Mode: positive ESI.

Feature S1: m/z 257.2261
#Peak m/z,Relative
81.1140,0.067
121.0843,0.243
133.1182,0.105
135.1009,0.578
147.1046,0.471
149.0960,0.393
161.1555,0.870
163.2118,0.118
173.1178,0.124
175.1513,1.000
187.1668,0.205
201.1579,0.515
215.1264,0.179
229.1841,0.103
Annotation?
Composition C19H29+; not identified further. This scan alone may not settle the call. Some main peaks are unassigned, so the spectrum may be mixed. Eluted at 1767 s.

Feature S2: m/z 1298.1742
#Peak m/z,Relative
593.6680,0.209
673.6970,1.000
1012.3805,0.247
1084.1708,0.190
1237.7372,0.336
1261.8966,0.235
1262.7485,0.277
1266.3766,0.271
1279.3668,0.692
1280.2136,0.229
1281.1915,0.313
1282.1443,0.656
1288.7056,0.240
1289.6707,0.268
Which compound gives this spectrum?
Best ion formula, uncertain: C90H153O4+. Another ion of the same compound would help confirm this. Eluted at 1770 s.

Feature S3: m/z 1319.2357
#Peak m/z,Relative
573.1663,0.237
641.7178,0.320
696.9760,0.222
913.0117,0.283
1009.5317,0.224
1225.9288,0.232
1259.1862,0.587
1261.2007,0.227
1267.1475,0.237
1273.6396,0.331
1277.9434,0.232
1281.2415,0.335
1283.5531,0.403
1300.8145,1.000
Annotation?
Best ion formula, uncertain: C90H160NO4+. Another ion of the same compound would help confirm this. Eluted at 1772 s.

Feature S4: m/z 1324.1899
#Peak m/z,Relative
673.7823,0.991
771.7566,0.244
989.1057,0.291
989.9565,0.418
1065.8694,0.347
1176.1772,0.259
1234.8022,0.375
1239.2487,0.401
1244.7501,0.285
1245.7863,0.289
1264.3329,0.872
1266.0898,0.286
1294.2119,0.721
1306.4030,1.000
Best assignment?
Best ion formula, uncertain: C90H156NaO4+. Another ion of the same compound would help confirm this. Eluted at 1773 s.

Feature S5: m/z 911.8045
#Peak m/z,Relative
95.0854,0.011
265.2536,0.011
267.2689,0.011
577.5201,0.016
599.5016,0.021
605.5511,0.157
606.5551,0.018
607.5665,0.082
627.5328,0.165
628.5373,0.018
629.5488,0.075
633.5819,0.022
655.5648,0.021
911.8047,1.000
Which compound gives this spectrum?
Ion C57H108NaO6+, likely [M+Na]+ of C57H108O6; structure open. Eluted at 1776 s.
Annotated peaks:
95.0854: C7H11+
265.2536: C18H33O+
267.2689: C18H35O+
577.5201: C37H69O4+
599.5016: C37H68NaO4+
605.5511: C39H73O4+
627.5328: C39H72NaO4+
655.5648: C41H76NaO4+
911.8047: C57H108NaO6+ (precursor)

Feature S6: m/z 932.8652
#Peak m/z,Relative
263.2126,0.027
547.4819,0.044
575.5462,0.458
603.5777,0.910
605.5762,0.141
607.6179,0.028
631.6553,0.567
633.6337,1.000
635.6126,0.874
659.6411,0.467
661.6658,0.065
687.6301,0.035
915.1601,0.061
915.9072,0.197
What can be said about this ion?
Best ion formula, uncertain: C59H114NO6+. This scan alone may not settle the call. Eluted at 1780 s.

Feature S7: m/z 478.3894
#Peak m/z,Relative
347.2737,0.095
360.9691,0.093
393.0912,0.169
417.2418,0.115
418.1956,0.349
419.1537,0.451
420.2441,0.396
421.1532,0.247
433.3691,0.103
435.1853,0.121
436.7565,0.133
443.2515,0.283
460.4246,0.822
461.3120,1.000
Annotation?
Best ion formula, uncertain: C29H52NO4+. Eluted at 1793 s.

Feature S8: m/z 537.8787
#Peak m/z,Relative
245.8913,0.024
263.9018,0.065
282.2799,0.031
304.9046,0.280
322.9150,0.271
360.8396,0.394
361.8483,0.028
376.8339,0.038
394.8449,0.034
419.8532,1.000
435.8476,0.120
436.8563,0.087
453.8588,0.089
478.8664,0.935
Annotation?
Likely inorganic or metal-containing ion. Eluted at 1795 s.

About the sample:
Species: Homo sapiens
Instrument: LTQ Velos ETD
Sample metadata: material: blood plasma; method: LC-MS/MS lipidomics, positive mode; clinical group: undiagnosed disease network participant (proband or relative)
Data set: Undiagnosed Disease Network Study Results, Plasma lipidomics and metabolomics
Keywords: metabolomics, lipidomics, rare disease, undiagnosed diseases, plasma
